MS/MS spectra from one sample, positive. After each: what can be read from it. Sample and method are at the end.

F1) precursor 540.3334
365.284:100[C26H37O+] 347.273:95[C26H35+] 122.027:60[C3H8NO2S+] 486.302:17[C29H44NO3S+] 111.080:17[C7H11O+] 239.179:17[C18H23+] 397.256:15[C26H37OS+] 295.241:15[C22H31+] 383.295:14[C26H39O2+] 465.258:12 504.315:7[C29H46NO4S+] 379.245:6[C26H35S+] 251.177:6 265.195:5[C20H25+] 540.331:5[C29H50NO6S+ precursor] 253.195:4[C19H25+] 93.070:4[C7H9+] 468.288:4 201.164:4[C15H21+] 185.132:4[C14H17+] 115.087:4 126.020:3 100.089:3 448.256:3 195.968:3 140.101:3 165.093:3 257.188:3 206.083:3 159.117:3
Result: C29H50NO6S+; most likely C29H49NO6S as [M+H]+. No structure assigned. Likely class: Steroids and steroid derivatives. Estimated probability 0.82. RT = 289 s

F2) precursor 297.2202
297.221:100[C21H29O+ precursor] 201.072:30 239.179:29[C18H23+] 279.211:27[C21H27+] 253.195:17[C19H25+] 215.011:15 171.116:15[C13H15+] 85.065:15[C5H9O+] 223.148:15[C17H19+] 95.086:13[C7H11+] 213.163:12[C16H21+] 215.143:12[C15H19O+] 157.101:12[C12H13+] 145.101:11[C11H13+] 197.132:11[C15H17+] 234.039:11 131.086:10[C10H11+] 113.071:10 185.133:10[C14H17+] 237.165:10[C18H21+] 255.211:10[C19H27+] 159.117:10[C12H15+] 183.117:9[C14H15+] 147.117:9[C11H15+] 169.101:9[C13H13+] 187.112:9[C13H15O+] 143.086:8[C11H11+] 81.070:7[C6H9+] 107.085:7[C8H11+] 187.017:7 135.116:7[C10H15+] 255.112:6 241.158:6[C17H21O+] 83.085:6[C6H11+] 171.022:6 109.101:6[C8H13+]
Result: Ion formula C21H29O+; adduct and structure open. Likely class: Steroids and steroid derivatives. Estimated probability 1.00. RT = 293 s

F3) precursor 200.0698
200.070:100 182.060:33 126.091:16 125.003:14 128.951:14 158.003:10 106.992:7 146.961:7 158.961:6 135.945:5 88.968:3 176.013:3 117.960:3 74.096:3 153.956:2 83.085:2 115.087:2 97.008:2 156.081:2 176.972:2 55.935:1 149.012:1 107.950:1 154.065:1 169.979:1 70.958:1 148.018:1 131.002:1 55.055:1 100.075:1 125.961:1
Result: Ion formula C12H10NO2+; adduct and structure open. RT = 247 s

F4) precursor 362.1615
219.138:100[C14H19O2+] 191.143:67[C13H19O+] 126.022:52[C2H8NO3S+] 173.132:43[C13H17+] 201.127:42[C14H17O+] 163.112:20[C11H15O+] 135.117:18[C10H15+] 163.148:17[C12H19+] 107.086:13[C8H11+] 344.153:12[C16H26NO5S+] 93.070:9[C7H9+] 183.116:8[C14H15+] 123.080:8[C8H11O+] 288.127:8[C13H22NO4S+] 121.065:7[C8H9O+] 159.117:6[C12H15+] 145.101:6[C11H13+] 95.086:6[C7H11+] 97.065:5[C6H9O+] 135.080:4[C9H11O+] 326.142:4 123.044:4 133.102:4 149.096:2
Result: C16H28NO6S+; most likely C16H27NO6S as [M+H]+. No structure assigned. Estimated probability 0.71. RT = 250 s

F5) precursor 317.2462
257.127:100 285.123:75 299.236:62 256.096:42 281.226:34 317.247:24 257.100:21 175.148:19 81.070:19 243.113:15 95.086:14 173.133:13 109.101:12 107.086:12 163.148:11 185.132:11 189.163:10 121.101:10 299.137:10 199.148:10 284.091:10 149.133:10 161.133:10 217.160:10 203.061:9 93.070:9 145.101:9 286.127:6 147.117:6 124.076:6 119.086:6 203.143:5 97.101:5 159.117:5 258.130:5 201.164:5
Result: C21H33O2+; most likely C21H32O2 as [M+H]+. No structure assigned. Much of the strong signal is not assigned to this ion. RT = 285 s

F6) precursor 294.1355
126.022:100[C2H8NO3S+] 123.117:68[C9H15+] 81.070:57[C6H9+] 67.054:23[C5H7+] 141.127:20[C9H17O+] 294.137:8[C12H24NO5S+ precursor] 253.066:7 109.101:5[C8H13+] 151.112:5[C10H15O+] 83.086:4 108.011:2
Result: C12H24NO5S+; most likely C12H23NO5S as [M+H]+. No structure assigned. Estimated probability 0.86. RT = 249 s

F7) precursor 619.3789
86.096:100[C5H12N+] 200.139:80[C9H18N3O2+] 120.081:73[C8H10N+] 228.134:61[C10H18N3O3+] 210.124:41[C10H16N3O2+] 182.129:36[C9H16N3O+] 233.164:34[C14H21N2O+] 183.113:34[C9H15N2O2+] 279.170:24[C15H23N2O3+] 323.209:17[C18H29NO4+•] 341.218:14[C16H29N4O4+] 70.065:13[C4H8N+] 261.159:12[C15H21N2O2+] 211.108:9[C10H15N2O3+] 155.118:5[C8H15N2O+] 101.071:4[C4H9N2O+] 300.144:4 324.192:4 412.715:3 72.081:3 601.361:3 409.921:3 349.719:3 185.990:3 480.867:2
Result: C31H51N6O7+; most likely C31H50N6O7 as [M+H]+. No structure assigned. Estimated probability 0.76. RT = 240 s.
Structure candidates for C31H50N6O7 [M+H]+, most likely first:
CCC(C)C(N)C(=O)NC(CC(N)=O)C(=O)NC(C(=O)NC(Cc1ccccc1)C(=O)NC(CC(C)C)C(=O)O)C(C)CC (in silico) 0.09
CCC(C)C(NC(=O)C(CC(N)=O)NC(=O)C(N)CC(C)C)C(=O)NC(C(=O)NC(Cc1ccccc1)C(=O)O)C(C)CC (in silico) 0.06
CC(C)CC(NC(=O)C(N)Cc1ccccc1)C(=O)NC(CC(C)C)C(=O)NC(C)C(=O)NCC(=O)NC(C(=O)O)C(C)C 0.03
not listed 0.82

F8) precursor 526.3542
473.308:100[C29H45O3S+] 455.297:65[C29H43O2S+] 526.356:45[C29H52NO5S+ precursor] 508.345:14[C29H50NO4S+] 490.334:12[C29H48NO3S+] 437.287:11[C29H41OS+] 213.164:10[C16H21+] 345.188:10 409.295:10[C24H41O5+] 427.263:10 227.179:9[C17H23+] 253.195:9[C19H25+] 159.117:9[C12H15+] 472.324:8[C29H46NO2S+] 145.101:7[C11H13+] 241.195:7[C18H25+] 255.210:6[C19H27+] 281.226:6[C21H29+] 187.148:6[C14H19+] 171.117:5[C13H15+] 199.148:5[C15H19+] 147.117:4[C11H15+] 95.086:4[C7H11+] 107.086:4 215.179:4 161.133:4 359.274:4 239.180:4 185.132:4 121.102:3 201.163:3 377.284:3 267.212:3 454.313:3 251.179:3 279.210:3
Result: [M+H]+ of C29H51NO5S; a weak lead is CSCCC(NCCCC(C)C1CCC2C3C(O)CC4CC(O)CCC4(C)C3CC(O)C12C)C(=O)O or something close to it. Estimated probability 0.53. RT = 293 s

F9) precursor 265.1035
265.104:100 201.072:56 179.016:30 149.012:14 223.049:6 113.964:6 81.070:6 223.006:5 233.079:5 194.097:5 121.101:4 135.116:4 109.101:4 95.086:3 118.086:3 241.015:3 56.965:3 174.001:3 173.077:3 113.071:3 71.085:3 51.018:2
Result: Ion formula C12H18NaO5+; adduct and structure open. This scan alone may not settle the call. RT = 260 s

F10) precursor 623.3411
466.233:100[C26H32N3O5+] 467.240:31[C26H33N3O5+•] 343.165:30[C19H23N2O4+] 468.250:13 344.172:12[C19H24N2O4+•] 301.154:10[C17H21N2O3+] 394.212:7[C23H28N3O3+] 86.096:6[C5H12N+] 299.139:5[C17H19N2O3+] 438.202:5[C24H28N3O5+]
Result: Best ion formula, uncertain: C34H47N4O7+. Estimated probability 0.66. RT = 241 s

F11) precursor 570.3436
516.314:100[C30H46NO4S+] 313.152:29[C15H23NO6+•] 427.267:27[C27H39O2S+] 498.303:19[C30H44NO3S+] 453.280:16 377.283:14[C27H37O+] 241.195:13[C18H25+] 244.100:13[C11H18NO3S+] 227.179:12[C17H23+] 145.102:12[C11H13+] 314.156:11 253.195:7[C19H25+] 499.285:7 255.210:7[C19H27+] 213.164:7[C16H21+] 122.027:7[C3H8NO2S+] 534.325:5[C30H48NO5S+] 435.276:5 107.086:5[C8H11+] 159.116:4[C12H15+] 199.148:4[C15H19+] 283.204:4 88.040:4 345.188:4 257.107:3 147.116:3 57.089:3 108.978:3 221.800:3 81.089:3
Result: C30H52NO7S+; most likely C30H51NO7S as [M+H]+. No structure assigned. Likely class: Steroids and steroid derivatives. Estimated probability 0.85. RT = 293 s

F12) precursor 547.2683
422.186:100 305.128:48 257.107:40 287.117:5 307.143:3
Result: Tentative formulas, best first: C34H35N4O3+ (score 0.33, explains 100%). RT = 292 s

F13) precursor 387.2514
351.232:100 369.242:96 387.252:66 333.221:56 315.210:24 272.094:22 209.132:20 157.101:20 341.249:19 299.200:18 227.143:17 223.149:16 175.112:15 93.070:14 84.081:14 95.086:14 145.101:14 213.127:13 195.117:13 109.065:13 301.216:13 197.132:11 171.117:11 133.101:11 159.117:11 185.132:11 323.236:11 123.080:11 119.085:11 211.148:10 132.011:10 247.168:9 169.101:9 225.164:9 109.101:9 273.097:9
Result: Precursor loses H2O to 369.242, 2 H2O to 351.232, 3 H2O to 333.221, CH2O2 + H2O to 323.236. Fragments with one fitting formula: 171.117 C13H15+, 169.101 C13H13+, 159.117 C12H15+, 157.101 C12H13+, 145.101 C11H13+, 133.101 C10H13+, 123.080 C8H11O+, 119.085 C9H11+, 109.101 C8H13+, 109.065 C7H9O+, 95.086 C7H11+, 93.070 C7H9+, 84.081 C5H10N+. RT = 255 s

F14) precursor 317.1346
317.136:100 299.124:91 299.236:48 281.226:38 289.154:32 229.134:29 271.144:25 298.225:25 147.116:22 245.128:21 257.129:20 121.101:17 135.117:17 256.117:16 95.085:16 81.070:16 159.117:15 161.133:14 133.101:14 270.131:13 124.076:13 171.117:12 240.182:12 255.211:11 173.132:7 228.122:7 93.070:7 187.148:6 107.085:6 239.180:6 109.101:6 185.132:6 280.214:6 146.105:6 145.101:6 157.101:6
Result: Best ion formula, uncertain: C16H22NaO5+. RT = 292 s

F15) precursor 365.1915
219.087:100[C10H19OS2+] 84.081:72[C5H10N+] 171.084:62[C9H15OS+] 254.157:51[C14H24NOS+] 123.080:47[C8H11O+] 317.189:30[C15H29N2O3S+] 365.193:19[C16H33N2O3S2+ precursor] 130.086:16[C6H12NO2+] 147.113:15[C6H15N2O2+] 206.154:8[C13H20NO+] 129.102:5[C6H13N2O+] 95.085:4[C7H11+] 269.186:4 302.161:3
Result: C16H33N2O3S2+; most likely C16H32N2O3S2 as [M+H]+. No structure assigned. Likely class: Carboxylic acids and derivatives. Estimated probability 0.78. RT = 241 s.
Structure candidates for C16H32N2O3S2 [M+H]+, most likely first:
CSCCC(CCCCC(=O)NCCCCC(N)C(=O)O)SC (in silico) 0.18
not listed 0.82

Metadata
Sample origin: Canis lupus
Instrument: Q Exactive
Sample: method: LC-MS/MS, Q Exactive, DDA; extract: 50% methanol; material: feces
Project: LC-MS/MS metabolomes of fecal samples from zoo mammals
Keywords: Feces
